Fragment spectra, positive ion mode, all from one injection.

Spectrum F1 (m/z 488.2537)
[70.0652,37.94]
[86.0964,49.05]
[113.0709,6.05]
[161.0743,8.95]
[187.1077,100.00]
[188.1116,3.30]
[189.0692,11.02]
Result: Ion formula probably C21H38N5O6S+. Estimated probability 0.64. It comes off at 3.1 min.
Peak formulas, by exact mass: 70.0652 C4H8N+; 86.0964 C5H12N+; 113.0709 C5H9N2O+; 161.0743 C6H13N2OS+; 187.1077 C8H15N2O3+
Ranked candidates for C21H37N5O6S [M+H]+: CSCCC(NC(=O)CN)C(=O)NC(CC(C)C)C(=O)N1CCCC1C(=O)NC(C)C(=O)O (in silico), p=13%; not listed, p=87%

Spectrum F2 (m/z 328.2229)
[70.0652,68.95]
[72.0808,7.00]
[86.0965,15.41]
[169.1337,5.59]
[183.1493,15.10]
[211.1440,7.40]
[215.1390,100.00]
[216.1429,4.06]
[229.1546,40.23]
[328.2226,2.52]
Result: Tentatively CCC(C)C(NC(=O)C1CCCN1C(=O)C(N)C(C)C)C(=O)O or a related isomer (C16H29N3O4, [M+H]+). Estimated probability 0.52. It comes off at 3.0 min.
Peak formulas, by exact mass: 70.0652 C4H8N+; 72.0808 C4H10N+; 86.0965 C5H12N+; 169.1337 C9H17N2O+; 183.1493 C10H19N2O+; 211.1440 C11H19N2O2+; 215.1390 C10H19N2O3+; 229.1546 C11H21N2O3+ (loss of C5H9NO); 328.2226 C16H30N3O4+ precursor
Ranked candidates for C16H29N3O4 [M+H]+: Ile-Pro-Val, CCC(C)C(N)C(=O)N1CCCC1C(=O)NC(C(=O)O)C(C)C, p=28%; Leu-Pro-Val, CC(C)CC(N)C(=O)N1CCCC1C(=O)NC(C(=O)O)C(C)C, p=10%; CCC(C)C(NC(=O)C1CCCN1C(=O)C(N)C(C)C)C(=O)O, p=3%; not listed, p=59%

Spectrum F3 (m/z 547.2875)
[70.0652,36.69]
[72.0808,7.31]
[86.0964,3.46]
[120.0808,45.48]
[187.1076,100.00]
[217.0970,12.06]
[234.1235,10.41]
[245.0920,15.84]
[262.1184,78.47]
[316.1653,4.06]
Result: Likely formula C26H38N6O7 ([M+H]+, ion C26H39N6O7+). Class: Polypeptides. This scan alone may not settle the call. Estimated probability 0.92. It comes off at 3.1 min.
Peak formulas, by exact mass: 70.0652 C4H8N+; 72.0808 C4H10N+; 120.0808 C8H10N+; 187.1076 C8H15N2O3+; 217.0970 C12H13N2O2+; 234.1235 C12H16N3O2+; 245.0920 C13H13N2O3+; 262.1184 C13H16N3O3+; 316.1653 C17H22N3O3+

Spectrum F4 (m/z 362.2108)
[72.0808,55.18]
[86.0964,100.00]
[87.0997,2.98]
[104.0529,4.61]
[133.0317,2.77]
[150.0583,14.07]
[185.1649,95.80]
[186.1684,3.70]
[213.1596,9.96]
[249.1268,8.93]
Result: Likely formula C16H31N3O4S ([M+H]+, ion C16H32N3O4S+). Class: Polypeptides. Estimated probability 1.00. It comes off at 3.1 min.
Peak formulas, by exact mass: 72.0808 C4H10N+; 86.0964 C5H12N+; 104.0529 C4H10NS+; 150.0583 C5H12NO2S+; 185.1649 C10H21N2O+; 213.1596 C11H21N2O2+; 249.1268 C10H21N2O3S+
Ranked candidates for C16H31N3O4S [M+H]+: Ile-Val-Met, CCC(C)C(N)C(=O)NC(C(=O)NC(CCSC)C(=O)O)C(C)C, p=19%; Leu-Val-Met, CSCCC(NC(=O)C(NC(=O)C(N)CC(C)C)C(C)C)C(=O)O, p=5%; Val-Ile-Met, CCC(C)C(NC(=O)C(N)C(C)C)C(=O)NC(CCSC)C(=O)O, p=4%; not listed, p=72%

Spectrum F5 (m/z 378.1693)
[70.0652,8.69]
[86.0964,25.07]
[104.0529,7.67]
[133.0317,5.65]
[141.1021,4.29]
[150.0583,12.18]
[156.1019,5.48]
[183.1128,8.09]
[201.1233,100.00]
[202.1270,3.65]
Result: Tentatively Asp-Leu-Met, CSCCC(NC(=O)C(CC(C)C)NC(=O)C(N)CC(=O)O)C(=O)O or a related isomer (C15H27N3O6S, [M+H]+). Class: Polypeptides. Estimated probability 0.52. It comes off at 2.9 min.
Peak formulas, by exact mass: 70.0652 C4H8N+; 86.0964 C5H12N+; 104.0529 C4H10NS+; 133.0317 C5H9O2S+; 141.1021 C7H13N2O+; 150.0583 C5H12NO2S+; 156.1019 C8H14NO2+; 183.1128 C9H15N2O2+; 201.1233 C9H17N2O3+
Ranked candidates for C15H27N3O6S [M+H]+: Asp-Leu-Met, CSCCC(NC(=O)C(CC(C)C)NC(=O)C(N)CC(=O)O)C(=O)O, p=18%; Asp-Ile-Met, CCC(C)C(NC(=O)C(N)CC(=O)O)C(=O)NC(CCSC)C(=O)O, p=5%; not listed, p=77%

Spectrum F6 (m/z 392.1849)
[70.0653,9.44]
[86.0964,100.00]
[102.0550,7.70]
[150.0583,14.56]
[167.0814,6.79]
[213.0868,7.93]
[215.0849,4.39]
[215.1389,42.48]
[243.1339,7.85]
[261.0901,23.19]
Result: Tentatively Ile-Met-Glu, CCC(C)C(N)C(=O)NC(CCSC)C(=O)NC(CCC(=O)O)C(=O)O or a related isomer (C16H29N3O6S, [M+H]+). Class: Polypeptides. Estimated probability 0.51. It comes off at 2.9 min.
Peak formulas, by exact mass: 70.0653 C4H8N+; 86.0964 C5H12N+; 102.0550 C4H8NO2+; 150.0583 C5H12NO2S+; 167.0814 C8H11N2O2+; 213.0868 C9H13N2O4+; 215.0849 C9H15N2O2S+; 215.1389 C10H19N2O3+; 243.1339 C11H19N2O4+; 261.0901 C10H17N2O4S+

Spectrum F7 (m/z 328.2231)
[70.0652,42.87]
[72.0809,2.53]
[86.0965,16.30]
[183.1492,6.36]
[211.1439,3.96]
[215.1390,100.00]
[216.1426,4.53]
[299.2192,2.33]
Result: Tentatively CCC(C)C(NC(=O)C1CCCN1C(=O)C(N)C(C)C)C(=O)O or a related isomer (C16H29N3O4, [M+H]+). Estimated probability 0.52. It comes off at 2.9 min.
Peak formulas, by exact mass: 70.0652 C4H8N+; 86.0965 C5H12N+; 183.1492 C10H19N2O+; 215.1390 C10H19N2O3+
Ranked candidates for C16H29N3O4 [M+H]+: Ile-Pro-Val, CCC(C)C(N)C(=O)N1CCCC1C(=O)NC(C(=O)O)C(C)C, p=28%; Leu-Pro-Val, CC(C)CC(N)C(=O)N1CCCC1C(=O)NC(C(=O)O)C(C)C, p=10%; CCC(C)C(NC(=O)C1CCCN1C(=O)C(N)C(C)C)C(=O)O, p=3%; not listed, p=59%

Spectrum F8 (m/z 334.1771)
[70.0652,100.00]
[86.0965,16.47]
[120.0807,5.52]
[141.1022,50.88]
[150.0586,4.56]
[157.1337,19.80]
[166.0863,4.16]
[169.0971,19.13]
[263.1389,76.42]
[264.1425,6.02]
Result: Likely Ala-Pro-Phe, CC(N)C(=O)N1CCCC1C(=O)NC(Cc1ccccc1)C(=O)O or a close isomer (C17H23N3O4, [M+H]+). Class: Polypeptides. Estimated probability 0.74. It comes off at 3.0 min.
Peak formulas, by exact mass: 70.0652 C4H8N+; 86.0965 C5H12N+; 120.0807 C8H10N+; 141.1022 C7H13N2O+; 157.1337 C8H17N2O+; 166.0863 C9H12NO2+; 169.0971 C8H13N2O2+; 263.1389 C14H19N2O3+ (loss of C3H5NO)
Ranked candidates for C17H23N3O4 [M+H]+: Ala-Pro-Phe, CC(N)C(=O)N1CCCC1C(=O)NC(Cc1ccccc1)C(=O)O, p=74%; not listed, p=26%

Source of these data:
Study organism: Mammalia
Acquired on: Q Exactive
Study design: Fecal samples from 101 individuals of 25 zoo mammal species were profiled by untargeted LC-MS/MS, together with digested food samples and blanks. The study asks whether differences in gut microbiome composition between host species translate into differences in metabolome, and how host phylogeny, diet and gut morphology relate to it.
Material: in vitro digested food
Method: LC-MS/MS, Q Exactive, DDA
Extract: 50% methanol
Dataset: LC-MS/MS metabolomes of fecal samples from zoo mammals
Keywords: Feces
